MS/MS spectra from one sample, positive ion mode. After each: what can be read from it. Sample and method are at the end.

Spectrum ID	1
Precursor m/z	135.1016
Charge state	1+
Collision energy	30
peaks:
	59.0495:999 [C3H7O+ (loss of C3H8O2)]
//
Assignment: C6H15O3+; most likely C6H14O3 as [M+H]+. No structure assigned. Estimated probability 0.75. tR 1.3 min.
Candidates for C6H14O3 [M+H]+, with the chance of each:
- 1,2,6-Hexanetriol, OCCCCC(O)CO, p=0.16
- Diglyme, COCCOCCOC, p=0.07
- other, p=0.77

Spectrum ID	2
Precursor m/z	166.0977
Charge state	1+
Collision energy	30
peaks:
	120.0810:38
	124.0871:999 [C6H10N3+ (loss of C2H2O)]
	125.0712:82 [C6H9N2O+ (loss of C2H3N)]
	148.0758:29
	166.0979:374 [precursor]
//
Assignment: C8H12N3O+; most likely C8H11N3O as [M+H]+. No structure assigned. Estimated probability 0.86. tR 1.3 min.

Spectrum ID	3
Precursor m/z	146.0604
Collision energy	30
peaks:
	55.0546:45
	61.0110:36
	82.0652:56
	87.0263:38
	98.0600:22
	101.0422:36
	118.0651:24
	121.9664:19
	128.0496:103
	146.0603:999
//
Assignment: Composition C9H8NO+; not identified further. The spectrum may be mixed. tR 1.4 min.

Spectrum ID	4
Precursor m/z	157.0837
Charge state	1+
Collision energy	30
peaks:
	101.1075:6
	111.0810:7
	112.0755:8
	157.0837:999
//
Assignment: Composition C6H14NaO3+; not identified further. This ion alone may not settle the call. tR 1.3 min.

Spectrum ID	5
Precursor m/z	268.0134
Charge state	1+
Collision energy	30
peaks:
	88.9693:67 [C2HO2S+]
	89.0420:170 [C4H9S+]
	103.0577:699 [C5H11S+]
	114.0373:278 [C5H8NS+]
	119.0526:116 [C5H11OS+]
	128.0708:112 [C6H10NO2+]
	148.0250:154 [C5H10NS2+]
	162.0407:384 [C6H12NS2+]
	204.0150:906 [C7H10NO2S2+ (loss of CH4OS)]
	250.0027:999 [C8H12NO2S3+ (loss of H2O)]
//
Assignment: C8H14NO3S3+; most likely C8H13NO3S3 as [M+H]+. No structure assigned. Estimated probability 0.70. tR 1.3 min.

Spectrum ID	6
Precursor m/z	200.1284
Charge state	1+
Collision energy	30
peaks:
	55.0546:21
	72.0446:25
	83.0856:155 [C6H11+ from *C1CCCCC1]
	100.0394:810 [C4H6NO2+]
	100.1121:77 [C6H14N+ from *NC1CCCCC1]
	101.0235:31
	118.0498:36
	182.1178:999 [C10H16NO2+ (loss of H2O)]
	200.1283:288 [precursor]
//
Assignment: [M+H]+ of C10H17NO3, probably 4-(cyclohexylamino)-4-oxobutanoic acid, O=C(O)CCC(=O)NC1CCCCC1. Class: Fatty Acyls. Estimated probability 0.72. tR 1.3 min.
Candidates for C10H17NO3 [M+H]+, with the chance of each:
- 4-(cyclohexylamino)-4-oxobutanoic acid, O=C(O)CCC(=O)NC1CCCCC1, p=0.72
- other, p=0.28

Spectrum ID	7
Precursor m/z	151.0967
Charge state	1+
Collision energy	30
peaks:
	89.0598:999 [C4H9O2+ from *CCOCCO]
	107.0704:33
	133.0862:25
	151.0974:34 [precursor]
//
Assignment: [M+H]+ of C6H14O4, probably Triethylene glycol, OCCOCCOCCO. Class: Organooxygen compounds. Estimated probability 0.73. tR 1.4 min.
Candidates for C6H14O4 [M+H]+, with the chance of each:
- Triethylene glycol, OCCOCCOCCO, p=0.73
- other, p=0.27

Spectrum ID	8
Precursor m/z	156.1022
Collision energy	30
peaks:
	69.0700:109 [C5H9+ (loss of C3H5NO2)]
	83.0857:176 [C6H11+ (loss of C2H3NO2)]
	97.0649:999 [C6H9O+ (loss of C2H5NO)]
	100.0394:245 [C4H6NO2+ (loss of C4H8)]
	111.0807:180 [C7H11O+ (loss of CH3NO)]
	111.0919:142
	128.1069:99 [C7H14NO+ (loss of CO)]
	139.0756:219 [C8H11O2+ (loss of NH3)]
	139.1118:92
	156.1019:332 [precursor]
//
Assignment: [M+H]+ of C8H13NO2; best candidate, uncertain: Bemegride, CCC1(C)CC(=O)NC(=O)C1. Estimated probability 0.58. tR 1.3 min.
Candidates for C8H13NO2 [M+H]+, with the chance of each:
- Bemegride, CCC1(C)CC(=O)NC(=O)C1, p=0.58
- 4-propan-2-ylpiperidine-2,6-dione, CC(C)C1CC(=O)NC(=O)C1, p=0.07
- 3-ethyl-4-methylpiperidine-2,6-dione, CCC1C(=O)NC(=O)CC1C, p=0.04
- 4,4-dimethylazepane-2,7-dione, CC1(C)CCC(=O)NC(=O)C1, p=0.03
- other, p=0.28

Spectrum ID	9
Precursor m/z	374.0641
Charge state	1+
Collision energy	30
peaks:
	181.1230:116
	202.0588:216
	207.0659:116 [C11H11O4+]
	212.9799:501 [C6H6KO6+]
	213.9867:157
	215.8521:493
	233.0791:118
	326.1108:125
	343.0461:999 [C15H14KNO6+•]
	374.0636:518 [precursor]
//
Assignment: Tentatively COn1cc(CC2(O)C(=O)OC3C(O)COC32O)c2ccccc21 or a related isomer (C16H17NO7, [M+K]+). This ion alone may not settle the call. Estimated probability 0.63. tR 1.3 min.

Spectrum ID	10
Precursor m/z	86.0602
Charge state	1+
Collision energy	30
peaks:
	58.0655:7 [C3H8N+ (loss of CO)]
	68.0497:10 [C4H6N+ (loss of H2O)]
	69.0337:65 [C4H5O+ (loss of NH3)]
	86.0602:999 [precursor]
//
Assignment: Tentatively 2-Pyrrolidinone, OC1=NCCC1 or a related isomer (C4H7NO, [M+H]+). Estimated probability 0.67. tR 1.4 min.
Candidates, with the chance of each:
- 2-Pyrrolidinone, OC1=NCCC1 as [M+H]+, p=0.33
- gamma-Aminobutyric acid, NCCCC(=O)O as [M+H-H2O]+, p=0.05
- other, p=0.62

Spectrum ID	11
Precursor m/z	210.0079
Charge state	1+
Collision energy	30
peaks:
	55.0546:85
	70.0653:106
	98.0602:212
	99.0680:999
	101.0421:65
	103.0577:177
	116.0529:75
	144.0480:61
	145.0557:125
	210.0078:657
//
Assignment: By mass alone: 70.0653 C4H8N+, 55.0546 C4H7+. No formula scored well. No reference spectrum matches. tR 1.4 min.

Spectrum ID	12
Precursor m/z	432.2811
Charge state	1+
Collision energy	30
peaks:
	87.0442:54 [C4H7O2+]
	89.0598:999 [C4H9O2+ from *CCOCCO]
	107.0703:26
	119.0857:33
	133.0861:650 [C6H13O3+ from *CCOCCOCCO]
	177.1123:207 [C8H17O4+ from *CCOCCOCCOCCO]
	221.1393:40 [C10H21O5+ from *CCOCCOCCOCCOCCO]
	311.2962:22
	327.2023:28
	415.2542:257 [C18H39O10+ (loss of NH3)]
//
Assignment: [M+NH4]+ of C18H38O10, probably Nonaethylene glycol, OCCOCCOCCOCCOCCOCCOCCOCCOCCO. Class: Organooxygen compounds. Estimated probability 0.88. tR 1.4 min.
Candidates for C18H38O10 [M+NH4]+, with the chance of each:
- Nonaethylene glycol, OCCOCCOCCOCCOCCOCCOCCOCCOCCO, p=0.88
- other, p=0.12

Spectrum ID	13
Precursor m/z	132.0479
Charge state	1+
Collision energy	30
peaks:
	55.1039:75
	61.0109:999 [C2H5S+ (loss of C3H5NO)]
	76.1477:100
	102.5883:75
//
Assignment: Composition C5H10NOS+; not identified further. A better scan would help confirm this. Estimated probability 0.98. tR 1.3 min.

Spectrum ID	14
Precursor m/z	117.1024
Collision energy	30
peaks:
	59.0495:125 [C3H7O+ (loss of C2H6N2)]
	72.0445:461 [C3H6NO+ (loss of C2H7N)]
	74.0966:999 [C4H12N+ (loss of HNCO)]
	100.0759:648 [C5H10NO+ (loss of NH3)]
	117.1024:309 [precursor]
//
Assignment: [M+H]+ of C5H12N2O, probably 1,1-diethylurea, CCN(CC)C(N)=O. Class: Organic carbonic acids and derivatives. Estimated probability 0.75. The spectrum may be mixed. tR 1.3 min.
Candidates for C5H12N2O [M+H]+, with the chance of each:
- 1,1-diethylurea, CCN(CC)C(N)=O, p=0.75
- other, p=0.25

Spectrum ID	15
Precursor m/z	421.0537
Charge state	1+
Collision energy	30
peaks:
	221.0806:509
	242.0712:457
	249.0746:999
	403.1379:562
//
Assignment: Composition C17H18KO10+; not identified further. This ion alone may not settle the call. tR 1.3 min.

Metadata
Organism: Arabidopsis thaliana
Instrument: Thermo Q Exactive HF hybrid Orbitrap
This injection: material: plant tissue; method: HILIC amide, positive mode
Dataset: Arabidopsis Nit1 knockout metabolomics
